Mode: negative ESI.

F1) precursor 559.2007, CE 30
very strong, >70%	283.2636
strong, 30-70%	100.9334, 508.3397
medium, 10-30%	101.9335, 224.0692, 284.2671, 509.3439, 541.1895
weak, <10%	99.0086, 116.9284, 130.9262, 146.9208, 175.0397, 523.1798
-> Unassigned. The spectrum may be mixed. Observed at 6.3 min.

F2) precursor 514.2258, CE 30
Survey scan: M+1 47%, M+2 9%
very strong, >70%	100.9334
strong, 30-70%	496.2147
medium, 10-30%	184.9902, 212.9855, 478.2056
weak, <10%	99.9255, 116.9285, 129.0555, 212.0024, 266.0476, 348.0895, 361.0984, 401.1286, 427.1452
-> Mass differences fit H2O to 496.2147, 2 H2O to 478.2056. Observed at 6.4 min.

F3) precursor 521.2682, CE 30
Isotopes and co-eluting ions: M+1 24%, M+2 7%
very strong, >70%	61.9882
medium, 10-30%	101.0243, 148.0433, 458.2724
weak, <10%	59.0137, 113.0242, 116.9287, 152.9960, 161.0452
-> Ranked ion formulas (unconfirmed): C27H41N2O6S- (score 0.83, explains 75%). Observed at 6.4 min.

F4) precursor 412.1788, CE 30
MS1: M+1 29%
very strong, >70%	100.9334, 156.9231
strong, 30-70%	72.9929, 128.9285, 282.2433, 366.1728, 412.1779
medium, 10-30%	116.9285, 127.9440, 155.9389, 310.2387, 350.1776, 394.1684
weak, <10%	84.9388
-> Mass differences fit H2O to 394.1684, CH2O2 to 366.1728. Observed at 6.4 min.

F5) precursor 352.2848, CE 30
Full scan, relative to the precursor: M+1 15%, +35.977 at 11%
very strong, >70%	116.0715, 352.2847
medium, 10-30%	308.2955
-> Assigned ions: 308.2955 C20H38NO-, 116.0715 C5H10NO2-. Ion C21H38NO3-, likely [M-H]- of C21H39NO3; structure open. Likely class: Carboxylic acids and derivatives. Estimated probability 0.89. Observed at 6.4 min.

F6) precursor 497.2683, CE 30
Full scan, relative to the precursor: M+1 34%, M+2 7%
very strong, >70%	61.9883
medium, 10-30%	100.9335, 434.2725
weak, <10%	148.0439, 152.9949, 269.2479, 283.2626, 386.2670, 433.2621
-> Ranked ion formulas (unconfirmed): C25H41N2O6S- (score 0.36, explains 70%). Observed at 6.4 min.

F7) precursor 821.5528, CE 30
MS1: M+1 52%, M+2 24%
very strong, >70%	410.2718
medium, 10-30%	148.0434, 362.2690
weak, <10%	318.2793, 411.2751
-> Tentative composition C46H81N2O6S2-. Likely class: Carboxylic acids and derivatives. This ion alone may not settle the call. Estimated probability 0.90. Observed at 6.5 min.

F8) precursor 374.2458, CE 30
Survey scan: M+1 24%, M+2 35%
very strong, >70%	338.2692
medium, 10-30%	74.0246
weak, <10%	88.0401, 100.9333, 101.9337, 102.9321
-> Tentatively the lipid FA 18:1 amide of glycine (C20H37NO3, [M+Cl]-). Estimated probability 0.52. Observed at 6.5 min.

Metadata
Organism: Mus musculus
MS platform: Thermo Orbitrap Exploris 120
Preparation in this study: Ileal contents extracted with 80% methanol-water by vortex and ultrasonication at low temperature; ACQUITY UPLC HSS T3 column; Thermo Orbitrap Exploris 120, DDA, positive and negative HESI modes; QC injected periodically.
Extract: 80% methanol-water
Material: ileal contents
Dose: 0 mg/kg
Strain: C57BL/6J
Treatment: saline control (gavage)
Time: 8 weeks
Title: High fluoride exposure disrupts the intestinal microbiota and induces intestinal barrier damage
